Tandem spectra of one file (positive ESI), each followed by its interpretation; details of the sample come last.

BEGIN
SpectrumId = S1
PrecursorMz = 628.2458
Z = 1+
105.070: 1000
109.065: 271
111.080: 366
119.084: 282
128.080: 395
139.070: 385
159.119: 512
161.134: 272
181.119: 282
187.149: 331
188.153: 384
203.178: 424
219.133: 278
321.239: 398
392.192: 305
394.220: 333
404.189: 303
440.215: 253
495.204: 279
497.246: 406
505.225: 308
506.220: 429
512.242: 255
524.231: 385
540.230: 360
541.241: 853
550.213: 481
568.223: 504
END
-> Precursor loses C2H4O2 to 568.223. Low-mass fragments fit 105.070 C8H9+. It comes off at 12.7 min.

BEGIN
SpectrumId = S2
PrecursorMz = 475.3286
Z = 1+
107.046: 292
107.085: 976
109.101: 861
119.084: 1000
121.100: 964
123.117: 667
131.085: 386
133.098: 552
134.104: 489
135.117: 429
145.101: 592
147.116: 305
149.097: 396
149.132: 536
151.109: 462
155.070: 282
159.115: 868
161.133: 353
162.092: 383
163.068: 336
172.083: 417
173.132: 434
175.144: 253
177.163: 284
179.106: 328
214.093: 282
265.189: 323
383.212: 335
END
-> Low-mass fragments fit 173.132 C13H17+, 145.101 C11H13+, 123.117 C9H15+, 109.101 C8H13+, 107.085 C8H11+. It comes off at 12.8 min.

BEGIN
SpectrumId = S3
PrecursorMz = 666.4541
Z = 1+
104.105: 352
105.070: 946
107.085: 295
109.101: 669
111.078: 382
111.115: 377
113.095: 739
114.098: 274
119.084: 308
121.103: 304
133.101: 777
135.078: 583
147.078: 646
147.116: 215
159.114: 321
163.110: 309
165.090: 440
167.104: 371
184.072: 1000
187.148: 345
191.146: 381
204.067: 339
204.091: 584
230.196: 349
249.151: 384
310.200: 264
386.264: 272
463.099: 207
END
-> Low-mass fragments fit 109.101 C8H13+, 105.070 C8H9+. It comes off at 12.8 min.

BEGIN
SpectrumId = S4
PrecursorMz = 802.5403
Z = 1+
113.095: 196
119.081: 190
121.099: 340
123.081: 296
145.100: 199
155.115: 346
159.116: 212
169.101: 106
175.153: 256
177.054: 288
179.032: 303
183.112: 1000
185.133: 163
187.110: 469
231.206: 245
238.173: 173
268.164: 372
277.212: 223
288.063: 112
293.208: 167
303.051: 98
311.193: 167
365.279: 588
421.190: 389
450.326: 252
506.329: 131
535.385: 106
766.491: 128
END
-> Low-mass fragments fit 169.101 C13H13+, 123.081 C8H11O+. It comes off at 12.8 min.

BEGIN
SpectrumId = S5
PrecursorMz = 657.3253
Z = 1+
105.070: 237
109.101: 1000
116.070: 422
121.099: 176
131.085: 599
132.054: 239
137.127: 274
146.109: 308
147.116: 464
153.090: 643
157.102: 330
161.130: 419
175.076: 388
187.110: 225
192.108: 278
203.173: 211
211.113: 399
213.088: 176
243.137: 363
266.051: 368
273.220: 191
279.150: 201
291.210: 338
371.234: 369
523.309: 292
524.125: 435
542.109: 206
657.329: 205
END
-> Low-mass fragments fit 157.102 C12H13+, 131.085 C10H11+, 116.070 C5H10NO2+, 109.101 C8H13+, 105.070 C8H9+. It comes off at 12.9 min.

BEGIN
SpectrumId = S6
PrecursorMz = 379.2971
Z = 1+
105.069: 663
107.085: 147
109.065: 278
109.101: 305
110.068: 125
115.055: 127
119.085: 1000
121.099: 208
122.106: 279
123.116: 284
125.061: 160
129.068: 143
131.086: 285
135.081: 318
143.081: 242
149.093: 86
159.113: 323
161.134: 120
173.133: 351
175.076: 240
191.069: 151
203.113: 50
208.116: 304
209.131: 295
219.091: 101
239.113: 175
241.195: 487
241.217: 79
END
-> Tentative formulas, best first: C22H39N2O3+ (72% of fragment height). Low-mass fragments fit 173.133 C13H17+, 135.081 C9H11O+, 119.085 C9H11+, 109.101 C8H13+, 105.069 C8H9+. It comes off at 12.7 min.

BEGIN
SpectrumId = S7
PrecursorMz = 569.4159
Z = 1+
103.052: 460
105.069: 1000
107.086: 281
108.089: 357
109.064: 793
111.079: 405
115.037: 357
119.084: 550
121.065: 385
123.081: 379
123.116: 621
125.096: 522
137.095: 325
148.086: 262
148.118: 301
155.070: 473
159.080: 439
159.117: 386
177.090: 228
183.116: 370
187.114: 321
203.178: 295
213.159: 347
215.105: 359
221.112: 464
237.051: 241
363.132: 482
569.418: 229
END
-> Low-mass fragments fit 159.117 C12H15+, 123.116 C9H15+, 107.086 C8H11+, 105.069 C8H9+. It comes off at 12.7 min.

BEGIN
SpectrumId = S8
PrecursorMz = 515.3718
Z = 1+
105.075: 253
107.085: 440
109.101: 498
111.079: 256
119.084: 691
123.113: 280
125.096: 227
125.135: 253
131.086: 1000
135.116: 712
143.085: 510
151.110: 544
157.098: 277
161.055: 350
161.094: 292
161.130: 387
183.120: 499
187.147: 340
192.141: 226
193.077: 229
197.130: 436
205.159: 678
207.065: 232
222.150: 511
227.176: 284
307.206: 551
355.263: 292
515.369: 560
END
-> Best ion formula, uncertain: C32H51O5+. It comes off at 12.6 min.

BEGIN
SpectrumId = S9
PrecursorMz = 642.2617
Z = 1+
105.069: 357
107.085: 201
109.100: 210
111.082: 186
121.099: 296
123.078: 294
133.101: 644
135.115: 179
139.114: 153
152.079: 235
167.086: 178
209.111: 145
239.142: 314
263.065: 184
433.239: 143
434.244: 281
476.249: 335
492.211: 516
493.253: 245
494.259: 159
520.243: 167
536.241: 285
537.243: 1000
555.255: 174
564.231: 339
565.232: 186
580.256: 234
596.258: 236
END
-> Precursor loses CH2O2 to 596.258. Low-mass fragments fit 107.085 C8H11+, 105.069 C8H9+. It comes off at 12.7 min.

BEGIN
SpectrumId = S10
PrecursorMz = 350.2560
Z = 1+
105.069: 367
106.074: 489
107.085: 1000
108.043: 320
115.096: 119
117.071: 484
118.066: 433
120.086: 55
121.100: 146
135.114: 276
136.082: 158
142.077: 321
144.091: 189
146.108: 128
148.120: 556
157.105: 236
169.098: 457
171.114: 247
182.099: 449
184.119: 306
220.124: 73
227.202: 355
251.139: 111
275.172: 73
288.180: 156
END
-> Low-mass fragments fit 118.066 C8H8N+, 115.096 C4H11N4+, 107.085 C8H11+, 105.069 C8H9+. It comes off at 12.6 min.

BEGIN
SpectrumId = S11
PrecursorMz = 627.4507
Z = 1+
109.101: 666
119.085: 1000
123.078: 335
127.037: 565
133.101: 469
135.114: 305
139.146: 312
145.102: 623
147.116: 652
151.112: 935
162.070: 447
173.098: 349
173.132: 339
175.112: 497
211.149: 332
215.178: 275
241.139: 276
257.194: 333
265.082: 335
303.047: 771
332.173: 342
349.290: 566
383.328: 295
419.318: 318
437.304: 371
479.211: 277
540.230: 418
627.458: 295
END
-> Low-mass fragments fit 173.132 C13H17+, 145.102 C11H13+, 139.146 C10H19+, 119.085 C9H11+, 109.101 C8H13+. It comes off at 12.7 min.

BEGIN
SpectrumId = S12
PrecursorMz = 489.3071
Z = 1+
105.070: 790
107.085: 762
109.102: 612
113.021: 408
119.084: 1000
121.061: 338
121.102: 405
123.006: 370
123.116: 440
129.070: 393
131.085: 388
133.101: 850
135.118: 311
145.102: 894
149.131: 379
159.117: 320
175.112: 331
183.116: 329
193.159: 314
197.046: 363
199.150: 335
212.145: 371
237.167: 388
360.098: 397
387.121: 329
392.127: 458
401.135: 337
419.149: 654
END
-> Low-mass fragments fit 145.102 C11H13+, 123.116 C9H15+, 109.102 C8H13+, 107.085 C8H11+, 105.070 C8H9+. It comes off at 12.9 min.

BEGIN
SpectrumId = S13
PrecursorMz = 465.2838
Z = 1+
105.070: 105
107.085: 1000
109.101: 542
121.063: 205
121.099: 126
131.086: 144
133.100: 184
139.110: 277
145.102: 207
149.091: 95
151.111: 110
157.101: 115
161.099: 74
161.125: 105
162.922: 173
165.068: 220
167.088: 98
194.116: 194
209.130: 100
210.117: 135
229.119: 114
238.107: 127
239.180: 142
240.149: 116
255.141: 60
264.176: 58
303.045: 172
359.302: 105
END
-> Best ion formula, uncertain: C26H41O7+. It comes off at 12.7 min.
Possible structures for C26H40O7 [M+H]+ (probability): 19-(alpha-glucopyranosyloxy)isopimara-7,15-dien-3-one, C=CC1(C)CCC2C(=CCC3C(C)(COC4OC(CO)C(O)C(O)C4O)C(=O)CCC23C)C1 (0.13); none of these (0.87)

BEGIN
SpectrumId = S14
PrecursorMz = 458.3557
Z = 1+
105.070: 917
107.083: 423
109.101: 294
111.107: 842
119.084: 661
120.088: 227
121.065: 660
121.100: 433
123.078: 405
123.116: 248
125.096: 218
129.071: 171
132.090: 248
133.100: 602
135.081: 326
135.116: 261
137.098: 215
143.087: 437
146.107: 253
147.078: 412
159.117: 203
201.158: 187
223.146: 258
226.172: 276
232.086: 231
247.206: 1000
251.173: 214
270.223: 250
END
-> Low-mass fragments fit 159.117 C12H15+, 135.116 C10H15+, 109.101 C8H13+, 105.070 C8H9+. It comes off at 12.8 min.

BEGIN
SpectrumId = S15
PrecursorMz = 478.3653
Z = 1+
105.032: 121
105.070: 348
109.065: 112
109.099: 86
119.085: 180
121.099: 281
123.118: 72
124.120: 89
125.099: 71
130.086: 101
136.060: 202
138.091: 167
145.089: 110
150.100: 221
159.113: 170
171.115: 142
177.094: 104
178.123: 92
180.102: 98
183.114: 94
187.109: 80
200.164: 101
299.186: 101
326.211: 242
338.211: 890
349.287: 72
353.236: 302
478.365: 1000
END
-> Tentative formulas, best first: C32H48NO2+ (77% of fragment height). Low-mass fragments fit 109.065 C7H9O+, 105.070 C8H9+. It comes off at 12.9 min.

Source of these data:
Source: Oldenlandia diffusa
Mass spectrometer: 6545 Q-TOF LC/MS
Study design: Herbal medicine extract of Oldenlandia diffusa (BHSSC) was prepared with 50% ethanol and profiled by LC-Q-TOF in positive ion mode. Five replicate data-dependent acquisition runs are provided with no comparison groups.
Preparation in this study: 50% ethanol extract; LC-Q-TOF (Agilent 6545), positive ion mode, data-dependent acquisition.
Material: herbal medicine (traditional Chinese medicine) extract
Extract: 50% ethanol
Data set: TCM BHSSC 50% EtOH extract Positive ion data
Keywords: TCM, 50% EtOH extract
